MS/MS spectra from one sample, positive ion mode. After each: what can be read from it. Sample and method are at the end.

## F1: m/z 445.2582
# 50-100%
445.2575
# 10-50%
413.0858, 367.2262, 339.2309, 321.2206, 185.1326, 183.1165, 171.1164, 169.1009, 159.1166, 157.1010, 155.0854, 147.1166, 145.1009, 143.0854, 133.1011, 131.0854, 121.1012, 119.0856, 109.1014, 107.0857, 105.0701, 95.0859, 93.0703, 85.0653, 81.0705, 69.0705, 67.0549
Peaks explained: 367.2262 C24H31O3+, 119.0856 C9H11+, 105.0701 C8H9+, 95.0859 C7H11+. [M+H]+ of C26H36O6; probably Bufotalin, CC(=O)OC1CC2(O)C3CCC4CC(O)CCC4(C)C3CCC2(C)C1c1ccc(=O)oc1 or a near isomer. Confidence 0.85. Collision energy 27.5.
Structure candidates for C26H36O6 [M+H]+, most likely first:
Bufotalin, CC(=O)OC1CC2(O)C3CCC4CC(O)CCC4(C)C3CCC2(C)C1c1ccc(=O)oc1 0.46
COC(=O)C1CC2(O)C3CCC4CC(O)CCC4(C)C3CCC2(C)C1c1ccc(=O)oc1 0.03
other 0.51

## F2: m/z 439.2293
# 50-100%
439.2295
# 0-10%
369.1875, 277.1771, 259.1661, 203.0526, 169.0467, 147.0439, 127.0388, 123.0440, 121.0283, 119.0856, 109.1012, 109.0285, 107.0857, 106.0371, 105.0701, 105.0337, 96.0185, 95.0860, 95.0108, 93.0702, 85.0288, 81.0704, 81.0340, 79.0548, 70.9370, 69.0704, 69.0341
Precursor loses C6H10O5 to 277.1771, C6H12O6 to 259.1661. Tentative composition C21H36NaO8+. Confidence 0.83. Collision energy 27.5.

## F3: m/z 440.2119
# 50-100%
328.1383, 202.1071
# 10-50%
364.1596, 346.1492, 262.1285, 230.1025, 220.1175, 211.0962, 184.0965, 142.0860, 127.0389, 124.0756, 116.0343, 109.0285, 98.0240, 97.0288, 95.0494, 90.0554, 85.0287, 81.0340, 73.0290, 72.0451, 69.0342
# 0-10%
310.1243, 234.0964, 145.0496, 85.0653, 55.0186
Likely formula C18H33NO11 ([M+H]+, ion C18H34NO11+). Confidence 0.84. Collision energy 27.5.

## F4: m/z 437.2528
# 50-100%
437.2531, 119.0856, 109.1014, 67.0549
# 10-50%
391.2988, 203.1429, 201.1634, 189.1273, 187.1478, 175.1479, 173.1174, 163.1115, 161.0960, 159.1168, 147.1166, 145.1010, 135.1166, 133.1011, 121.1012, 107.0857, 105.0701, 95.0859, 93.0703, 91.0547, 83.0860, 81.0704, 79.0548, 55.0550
Tentative composition C24H37O7+. Confidence 0.59. Collision energy 27.5.

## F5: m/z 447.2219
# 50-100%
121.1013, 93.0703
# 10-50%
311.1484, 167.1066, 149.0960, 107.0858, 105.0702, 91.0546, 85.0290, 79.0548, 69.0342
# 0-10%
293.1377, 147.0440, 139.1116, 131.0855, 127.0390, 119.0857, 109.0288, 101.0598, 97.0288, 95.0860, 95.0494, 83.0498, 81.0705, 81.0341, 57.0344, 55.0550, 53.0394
Likely formula C21H34O10 ([M+H]+, ion C21H35O10+). Confidence 0.81. Collision energy 27.5.

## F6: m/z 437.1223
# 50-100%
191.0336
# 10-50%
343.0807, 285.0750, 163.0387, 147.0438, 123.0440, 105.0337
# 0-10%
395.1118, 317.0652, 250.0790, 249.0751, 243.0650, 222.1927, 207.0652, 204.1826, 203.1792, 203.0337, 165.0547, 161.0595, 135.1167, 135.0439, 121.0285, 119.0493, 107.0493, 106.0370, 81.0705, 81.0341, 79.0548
Peaks explained: 343.0807 C18H15O7+, 285.0750 C16H13O5+, 191.0336 C10H7O4+, 147.0438 C9H7O2+, 123.0440 C7H7O2+, 105.0337 C7H5O+. Likely formula C24H20O8 ([M+H]+, ion C24H21O8+). Likely class: Flavonoids. Confidence 0.94. Collision energy 27.5.
Structure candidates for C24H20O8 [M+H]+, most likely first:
O=C1CC(c2ccc(O)cc2)c2c(cc(O)c3c2OC(c2ccc(O)c(O)c2)C(O)C3)O1 0.30
O=C1CC(c2ccc(O)cc2)c2c(O)cc3c(c2O1)CC(O)C(c1ccc(O)c(O)c1)O3 (in silico) 0.09
other 0.61

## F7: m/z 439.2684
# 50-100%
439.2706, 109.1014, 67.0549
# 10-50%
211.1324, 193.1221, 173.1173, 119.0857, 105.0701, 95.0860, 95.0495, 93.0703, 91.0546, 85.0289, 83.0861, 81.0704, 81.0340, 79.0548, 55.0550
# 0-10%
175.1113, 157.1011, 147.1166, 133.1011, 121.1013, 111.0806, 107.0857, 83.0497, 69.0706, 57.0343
Assigned ions: 109.1014 C8H13+, 67.0549 C5H7+. Likely formula C24H38O7 ([M+H]+, ion C24H39O7+). Confidence 0.75. Collision energy 27.5.

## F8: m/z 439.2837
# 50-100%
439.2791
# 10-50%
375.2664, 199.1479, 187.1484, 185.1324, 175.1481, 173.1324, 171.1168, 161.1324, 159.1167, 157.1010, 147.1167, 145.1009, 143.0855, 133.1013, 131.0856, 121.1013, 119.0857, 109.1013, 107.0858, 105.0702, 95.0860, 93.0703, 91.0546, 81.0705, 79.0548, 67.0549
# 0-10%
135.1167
Ranked ion formulas (unconfirmed): C28H39O4+ (score 0.85, explains 95%). Under C28H39O4+: assigned ions: 119.0857 C9H11+, 105.0702 C8H9+, 95.0860 C7H11+, 81.0705 C6H9+. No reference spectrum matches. Collision energy 27.5.

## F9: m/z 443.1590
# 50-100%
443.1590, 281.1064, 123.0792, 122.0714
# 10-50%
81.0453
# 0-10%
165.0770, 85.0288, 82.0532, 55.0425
Precursor loses C6H10O5 to 281.1064. Tentative composition C18H27N4O7S+. Confidence 0.67. Collision energy 27.5.
Structure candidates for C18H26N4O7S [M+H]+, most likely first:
Cc1ncc(Cn2c(C)c(CCOC3OC(CO)C(O)C(O)C3O)sc2=O)c(N)n1 (in silico) 0.17
other 0.83

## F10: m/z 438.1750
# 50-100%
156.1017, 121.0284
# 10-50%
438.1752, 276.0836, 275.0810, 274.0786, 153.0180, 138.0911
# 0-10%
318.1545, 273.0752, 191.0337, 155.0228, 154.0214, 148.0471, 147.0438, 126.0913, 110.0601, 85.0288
Fragments with one fitting formula: 156.1017 C8H14NO2+, 138.0911 C8H12NO+, 126.0913 C7H12NO+. No formula scored well. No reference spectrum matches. Collision energy 27.5.

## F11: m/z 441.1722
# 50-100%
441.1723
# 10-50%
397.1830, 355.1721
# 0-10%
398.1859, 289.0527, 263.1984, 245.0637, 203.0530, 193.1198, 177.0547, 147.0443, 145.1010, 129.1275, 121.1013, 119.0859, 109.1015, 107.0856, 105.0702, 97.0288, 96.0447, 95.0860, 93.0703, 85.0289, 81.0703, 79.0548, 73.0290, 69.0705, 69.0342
Precursor loses CO2 to 397.1830, C3H2O3 to 355.1721. Tentative composition C19H30NaO10+. The call may need more than this one scan. Confidence 0.56. Collision energy 27.5.

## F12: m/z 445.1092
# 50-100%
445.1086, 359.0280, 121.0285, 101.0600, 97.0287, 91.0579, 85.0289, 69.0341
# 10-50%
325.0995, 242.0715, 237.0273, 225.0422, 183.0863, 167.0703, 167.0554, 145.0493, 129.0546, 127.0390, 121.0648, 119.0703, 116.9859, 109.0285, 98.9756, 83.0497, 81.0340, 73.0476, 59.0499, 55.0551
Fragments with one fitting formula: 101.0600 C5H9O2+, 85.0289 C4H5O2+, 69.0341 C4H5O+. No formula scored well. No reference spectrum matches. Collision energy 27.5.

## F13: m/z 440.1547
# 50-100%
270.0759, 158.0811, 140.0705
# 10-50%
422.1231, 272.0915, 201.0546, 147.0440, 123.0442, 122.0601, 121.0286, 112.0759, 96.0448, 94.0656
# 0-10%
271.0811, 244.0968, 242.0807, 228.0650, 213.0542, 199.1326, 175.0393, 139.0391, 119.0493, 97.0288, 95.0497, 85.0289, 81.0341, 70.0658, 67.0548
Tentative composition C20H26NO10+. Confidence 0.83. Collision energy 27.5.

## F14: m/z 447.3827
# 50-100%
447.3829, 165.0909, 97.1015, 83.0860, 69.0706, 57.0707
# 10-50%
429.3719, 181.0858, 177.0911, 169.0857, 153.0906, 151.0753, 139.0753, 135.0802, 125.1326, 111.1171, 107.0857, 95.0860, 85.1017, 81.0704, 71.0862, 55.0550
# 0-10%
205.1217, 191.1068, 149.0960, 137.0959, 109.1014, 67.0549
Precursor loses H2O to 429.3719. Fragments: 165.0909 C10H13O2+, 69.0706 C5H9+, 57.0707 C4H9+. Likely formula C29H50O3 ([M+H]+, ion C29H51O3+). Confidence 0.72. Collision energy 27.5.
Structure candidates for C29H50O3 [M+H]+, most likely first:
Tocopherylquinone, CC1=C(C)C(=O)C(CCC(C)(O)CCCC(C)CCCC(C)CCCC(C)C)=C(C)C1=O 0.30
Cc1c(O)c(C)c2c(c1CO)OC(C)(CCCC(C)CCCC(C)CCCC(C)C)CC2 0.16
CC1=C(C)C2(O)OC(C)(CCCC(C)CCCC(C)CCCC(C)C)CCC2=C(C)C1=O 0.10
CC1=C(C)C2=C(CCC(C)(CCCC(C)CCCC(C)CCCC(C)C)O2)C(C)(O)C1=O 0.07
Cc1c(C)c2c(c(C)c1OO)CCC(C)(CCCC(C)CCCC(C)CCCC(C)C)O2 0.06
other 0.31

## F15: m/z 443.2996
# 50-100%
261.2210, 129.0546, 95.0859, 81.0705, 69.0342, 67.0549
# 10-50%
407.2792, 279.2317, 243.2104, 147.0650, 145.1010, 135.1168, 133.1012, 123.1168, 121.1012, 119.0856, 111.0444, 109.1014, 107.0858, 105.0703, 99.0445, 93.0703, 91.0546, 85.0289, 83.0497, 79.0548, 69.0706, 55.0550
Precursor loses 2 H2O to 407.2792. Assigned ions: 95.0859 C7H11+, 69.0342 C4H5O+. A weak lead: FA 18:3 ester of mannitol, C24H42O7, [M+H]+. Confidence 0.62. Collision energy 27.5.

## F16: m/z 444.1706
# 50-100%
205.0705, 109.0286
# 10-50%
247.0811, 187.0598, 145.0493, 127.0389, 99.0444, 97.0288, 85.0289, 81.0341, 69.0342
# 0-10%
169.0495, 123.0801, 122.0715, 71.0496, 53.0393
Fragment formulas: 205.0705 C8H13O6+, 109.0286 C6H5O2+, 97.0288 C5H5O2+. [M+NH4]+ of C16H26O13; a weak lead is CC(=O)OCC1OC(OC2C(COC(C)=O)OC(O)C(O)C2O)C(O)C(O)C1O or something close to it. Likely class: Organooxygen compounds. Confidence 0.51. Collision energy 27.5.

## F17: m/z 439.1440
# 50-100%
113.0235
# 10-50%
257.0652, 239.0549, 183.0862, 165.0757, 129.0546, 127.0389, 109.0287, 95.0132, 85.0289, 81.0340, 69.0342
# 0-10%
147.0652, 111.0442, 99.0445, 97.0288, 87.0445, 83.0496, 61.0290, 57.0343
Main product ions: 113.0235 C5H5O3+, 95.0132 C5H3O2+. Tentative composition C17H27O13+. Confidence 0.88. Collision energy 27.5.

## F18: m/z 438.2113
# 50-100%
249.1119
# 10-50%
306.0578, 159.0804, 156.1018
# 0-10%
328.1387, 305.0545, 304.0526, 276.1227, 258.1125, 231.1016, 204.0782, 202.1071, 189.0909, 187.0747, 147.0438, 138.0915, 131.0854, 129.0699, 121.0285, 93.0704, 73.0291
[M+NH4]+ of C22H28O8; probably Lyoniresinol, COc1cc(C2c3c(cc(OC)c(O)c3OC)CC(CO)C2CO)cc(OC)c1O or a near isomer. Likely class: Aryltetralin lignans. Confidence 0.88. Collision energy 27.5.
Structure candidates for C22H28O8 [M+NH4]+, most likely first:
Lyoniresinol, COc1cc(C2c3c(cc(OC)c(O)c3OC)CC(CO)C2CO)cc(OC)c1O 0.46
COc1cc(C2c3c(cc(OC)c(OC)c3O)CC(CO)C2CO)cc(OC)c1O 0.05
other 0.49

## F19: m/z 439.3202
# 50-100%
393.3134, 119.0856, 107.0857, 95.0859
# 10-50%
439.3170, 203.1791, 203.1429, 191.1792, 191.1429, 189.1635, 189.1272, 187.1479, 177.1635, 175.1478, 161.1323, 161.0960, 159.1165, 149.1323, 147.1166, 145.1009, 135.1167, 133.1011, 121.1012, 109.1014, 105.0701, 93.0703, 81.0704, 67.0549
Ion formula C29H43O3+; adduct and structure open. Confidence 1.00. Collision energy 27.5.
